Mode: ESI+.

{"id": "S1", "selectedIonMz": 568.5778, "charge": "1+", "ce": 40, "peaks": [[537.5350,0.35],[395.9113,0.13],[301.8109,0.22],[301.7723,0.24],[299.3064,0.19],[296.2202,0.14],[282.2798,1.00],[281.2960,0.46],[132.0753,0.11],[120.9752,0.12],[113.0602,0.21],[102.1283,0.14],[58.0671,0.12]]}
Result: Small ions: 113.0602 C6H9O2+, 102.1283 C6H16N+. It comes off at 5.9 min.

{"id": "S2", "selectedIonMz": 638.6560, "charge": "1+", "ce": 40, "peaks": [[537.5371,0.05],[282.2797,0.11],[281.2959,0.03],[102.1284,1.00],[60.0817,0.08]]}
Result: Candidate ion formulas, none certain: C40H84N3O2+, score 0.65. Under C40H84N3O2+: peaks explained: 537.5371 C34H69N2O2+, 102.1284 C6H16N+, 60.0817 C3H10N+. It comes off at 5.9 min.

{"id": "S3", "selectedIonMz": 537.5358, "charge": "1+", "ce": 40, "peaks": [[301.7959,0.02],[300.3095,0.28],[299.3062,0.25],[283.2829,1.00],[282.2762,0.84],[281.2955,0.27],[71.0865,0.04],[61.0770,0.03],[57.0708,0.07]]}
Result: Best ion formula, uncertain: C34H69N2O2+. This spectrum alone may not be enough to confirm it. Much of the strong signal is not assigned to this ion. It comes off at 6.0 min.

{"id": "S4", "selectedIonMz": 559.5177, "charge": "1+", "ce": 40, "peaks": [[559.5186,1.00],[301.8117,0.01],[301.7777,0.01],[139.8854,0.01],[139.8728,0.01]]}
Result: Reads as inorganic or metal-containing ion. It comes off at 6.0 min.

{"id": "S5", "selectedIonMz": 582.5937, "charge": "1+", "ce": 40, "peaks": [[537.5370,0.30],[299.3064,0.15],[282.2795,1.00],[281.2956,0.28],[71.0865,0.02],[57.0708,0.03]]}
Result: Best ion formula, uncertain: C36H76N3O2+. It comes off at 6.0 min.

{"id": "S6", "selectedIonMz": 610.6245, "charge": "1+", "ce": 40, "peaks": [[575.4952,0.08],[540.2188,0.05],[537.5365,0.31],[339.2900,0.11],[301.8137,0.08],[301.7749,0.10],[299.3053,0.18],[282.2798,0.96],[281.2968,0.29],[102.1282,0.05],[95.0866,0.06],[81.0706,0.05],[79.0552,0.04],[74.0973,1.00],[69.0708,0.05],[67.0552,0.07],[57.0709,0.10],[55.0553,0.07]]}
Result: Small ions: 95.0866 C7H11+, 74.0973 C4H12N+, 69.0708 C5H9+. It comes off at 6.0 min.

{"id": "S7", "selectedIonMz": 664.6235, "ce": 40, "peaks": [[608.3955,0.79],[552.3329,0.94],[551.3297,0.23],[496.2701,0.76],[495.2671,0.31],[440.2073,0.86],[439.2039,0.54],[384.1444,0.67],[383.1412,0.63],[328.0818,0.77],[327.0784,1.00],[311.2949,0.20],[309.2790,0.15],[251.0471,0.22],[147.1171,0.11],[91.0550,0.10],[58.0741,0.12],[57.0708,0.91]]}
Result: Best ion formula, uncertain: C42H82NO4+. This scan alone may not settle the call. Much of the strong signal is not assigned to this ion. The spectrum may be mixed. It comes off at 6.0 min.

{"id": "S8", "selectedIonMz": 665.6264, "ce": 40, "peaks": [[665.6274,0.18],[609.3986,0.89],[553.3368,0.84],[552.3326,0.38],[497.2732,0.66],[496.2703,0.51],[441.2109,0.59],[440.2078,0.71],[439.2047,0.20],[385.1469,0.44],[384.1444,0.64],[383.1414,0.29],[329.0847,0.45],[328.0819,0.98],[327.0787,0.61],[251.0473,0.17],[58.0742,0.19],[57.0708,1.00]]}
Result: Best ion formula, uncertain: C42H82NO4+. What was isolated is the M+1 isotope of that ion. The spectrum may be mixed. It comes off at 6.0 min.

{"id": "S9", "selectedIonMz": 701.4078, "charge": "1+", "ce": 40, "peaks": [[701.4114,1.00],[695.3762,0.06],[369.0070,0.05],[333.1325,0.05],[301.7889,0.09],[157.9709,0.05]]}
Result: Ion formula C42H63KO4P+; adduct and structure open. This ion alone may not settle the call. It comes off at 6.0 min.

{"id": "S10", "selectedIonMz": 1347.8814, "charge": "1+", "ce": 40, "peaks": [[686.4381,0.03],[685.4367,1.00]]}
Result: Best ion formula, uncertain: C84H126NaO8P2+. This ion alone may not settle the call. Much of the strong signal is not assigned to this ion. It comes off at 6.0 min.

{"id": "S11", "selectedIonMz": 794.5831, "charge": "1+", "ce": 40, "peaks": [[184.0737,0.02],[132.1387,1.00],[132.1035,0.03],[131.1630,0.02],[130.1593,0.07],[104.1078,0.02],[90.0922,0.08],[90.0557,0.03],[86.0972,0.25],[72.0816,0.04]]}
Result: Small ions: 132.1387 C7H18NO+, 90.0922 C4H12NO+, 86.0972 C5H12N+. It comes off at 6.0 min.

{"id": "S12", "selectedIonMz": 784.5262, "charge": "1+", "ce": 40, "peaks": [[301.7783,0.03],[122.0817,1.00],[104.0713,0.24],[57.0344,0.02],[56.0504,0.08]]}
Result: Small ions: 122.0817 C4H12NO3+, 104.0713 C4H10NO2+. It comes off at 6.0 min.

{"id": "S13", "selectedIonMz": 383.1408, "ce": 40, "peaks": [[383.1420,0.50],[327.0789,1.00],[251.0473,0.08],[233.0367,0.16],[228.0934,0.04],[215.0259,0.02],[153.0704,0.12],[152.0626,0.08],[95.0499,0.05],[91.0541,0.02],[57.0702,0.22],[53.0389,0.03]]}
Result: Ion formula C22H24O4P+; adduct and structure open. It comes off at 6.0 min.

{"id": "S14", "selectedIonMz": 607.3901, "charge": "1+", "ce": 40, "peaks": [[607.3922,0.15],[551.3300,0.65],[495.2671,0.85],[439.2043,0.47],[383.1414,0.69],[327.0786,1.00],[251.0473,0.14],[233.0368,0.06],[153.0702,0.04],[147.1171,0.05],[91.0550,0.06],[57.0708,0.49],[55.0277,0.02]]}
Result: Likely formula C38H55O4P ([M+H]+, ion C38H56O4P+). It comes off at 6.0 min.

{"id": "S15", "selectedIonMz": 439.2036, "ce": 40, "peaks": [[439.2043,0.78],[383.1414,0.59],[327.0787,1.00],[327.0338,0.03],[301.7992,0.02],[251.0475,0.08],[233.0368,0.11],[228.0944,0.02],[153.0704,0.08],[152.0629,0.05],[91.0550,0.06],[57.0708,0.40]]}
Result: Likely formula C26H31O4P ([M+H]+, ion C26H32O4P+). It comes off at 6.0 min.

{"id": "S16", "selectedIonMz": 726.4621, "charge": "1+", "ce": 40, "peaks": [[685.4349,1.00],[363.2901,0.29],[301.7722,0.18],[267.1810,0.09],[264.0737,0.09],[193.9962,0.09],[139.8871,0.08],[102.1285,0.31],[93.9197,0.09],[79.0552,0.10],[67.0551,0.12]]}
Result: Small ions: 102.1285 C6H16N+, 79.0552 C6H7+, 67.0551 C5H7+. It comes off at 6.0 min.

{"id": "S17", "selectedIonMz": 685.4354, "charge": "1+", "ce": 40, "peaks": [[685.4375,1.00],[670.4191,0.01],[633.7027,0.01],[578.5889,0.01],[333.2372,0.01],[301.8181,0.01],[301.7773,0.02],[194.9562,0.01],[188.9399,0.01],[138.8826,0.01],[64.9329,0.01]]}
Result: Ion formula C42H63NaO4P+; adduct and structure open. This ion alone may not settle the call. It comes off at 6.0 min.

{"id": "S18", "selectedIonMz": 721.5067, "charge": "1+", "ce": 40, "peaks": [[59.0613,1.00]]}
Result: Best ion formula, uncertain: C44H70N2O4P+. This ion alone may not settle the call. It comes off at 6.0 min.
Annotated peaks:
  59.0613 = C2H7N2+

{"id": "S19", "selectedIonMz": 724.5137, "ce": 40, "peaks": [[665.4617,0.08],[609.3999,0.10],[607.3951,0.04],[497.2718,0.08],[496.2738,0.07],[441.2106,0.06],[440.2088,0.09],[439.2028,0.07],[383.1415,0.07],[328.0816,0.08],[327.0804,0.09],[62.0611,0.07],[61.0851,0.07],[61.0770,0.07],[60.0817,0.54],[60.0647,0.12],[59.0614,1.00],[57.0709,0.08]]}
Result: Small ions: 61.0770 C2H9N2+, 60.0817 C3H10N+. It comes off at 6.1 min.

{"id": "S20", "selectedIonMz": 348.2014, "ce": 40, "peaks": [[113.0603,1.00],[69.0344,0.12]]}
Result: Tentatively Tetraethylene glycol dimethacrylate, C=C(C)C(=O)OCCOCCOCCOCCOC(=O)C(=C)C or a related isomer (C16H26O7, [M+NH4]+). Likely class: Carboxylic acids and derivatives. It comes off at 6.1 min.
Annotated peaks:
  113.0603 = C6H9O2+
  69.0344 = C4H5O+
Possible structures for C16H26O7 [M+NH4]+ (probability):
  Tetraethylene glycol dimethacrylate, C=C(C)C(=O)OCCOCCOCCOCCOC(=O)C(=C)C, p=0.33
  C=C(C)C(=O)OCCOCC(OCC)OCCOC(=O)C(=C)C, p=0.04
  something else, p=0.63

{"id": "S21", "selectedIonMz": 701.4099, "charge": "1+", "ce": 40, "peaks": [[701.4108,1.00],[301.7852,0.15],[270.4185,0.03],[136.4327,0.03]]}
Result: Ion formula C42H63KO4P+; adduct and structure open. This ion alone may not settle the call. It comes off at 6.1 min.

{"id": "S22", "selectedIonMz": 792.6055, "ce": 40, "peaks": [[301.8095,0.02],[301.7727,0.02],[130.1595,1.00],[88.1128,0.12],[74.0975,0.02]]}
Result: Small ions: 130.1595 C8H20N+, 88.1128 C5H14N+. It comes off at 6.1 min.

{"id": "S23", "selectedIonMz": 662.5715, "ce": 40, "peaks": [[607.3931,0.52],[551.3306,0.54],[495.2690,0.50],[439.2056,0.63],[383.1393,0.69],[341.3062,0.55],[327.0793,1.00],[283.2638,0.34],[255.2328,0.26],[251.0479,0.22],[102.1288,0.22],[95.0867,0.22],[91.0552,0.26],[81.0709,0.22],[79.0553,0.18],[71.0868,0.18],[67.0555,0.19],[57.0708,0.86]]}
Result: Ion formula C41H76NO5+; adduct and structure open. It comes off at 6.1 min.

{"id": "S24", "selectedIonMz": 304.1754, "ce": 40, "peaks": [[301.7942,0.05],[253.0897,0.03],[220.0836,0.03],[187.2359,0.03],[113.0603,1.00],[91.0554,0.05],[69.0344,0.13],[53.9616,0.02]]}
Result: Likely C=C(C)C(=O)OCCOCCOCCOC(=O)C(=C)C (C14H22O6, [M+NH4]+). It comes off at 6.1 min.
Annotated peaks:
  113.0603 = C6H9O2+ (piece *CCOC(=O)C(=C)C)
  91.0554 = C7H7+
  69.0344 = C4H5O+ (piece *C(=O)C(=C)C)
Possible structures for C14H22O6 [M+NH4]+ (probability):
  C=C(C)C(=O)OCCOCCOCCOC(=O)C(=C)C, p=0.74
  something else, p=0.26

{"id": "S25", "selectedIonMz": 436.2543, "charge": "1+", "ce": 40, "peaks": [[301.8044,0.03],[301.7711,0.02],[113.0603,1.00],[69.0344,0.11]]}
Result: Tentatively C=C(C)C(=O)OCCOCCOCCOCCOCCOCCOC(=O)C(=C)C (C20H34O9, [M+NH4]+). It comes off at 6.1 min.
Annotated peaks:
  113.0603 = C6H9O2+
  69.0344 = C4H5O+
Possible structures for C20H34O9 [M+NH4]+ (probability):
  C=C(C)C(=O)OCCOCCOCCOCCOCCOCCOC(=O)C(=C)C, p=0.68
  something else, p=0.32

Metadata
Acquired on: Thermo Q Exactive HF hybrid Orbitrap
Run type: blank
Dataset: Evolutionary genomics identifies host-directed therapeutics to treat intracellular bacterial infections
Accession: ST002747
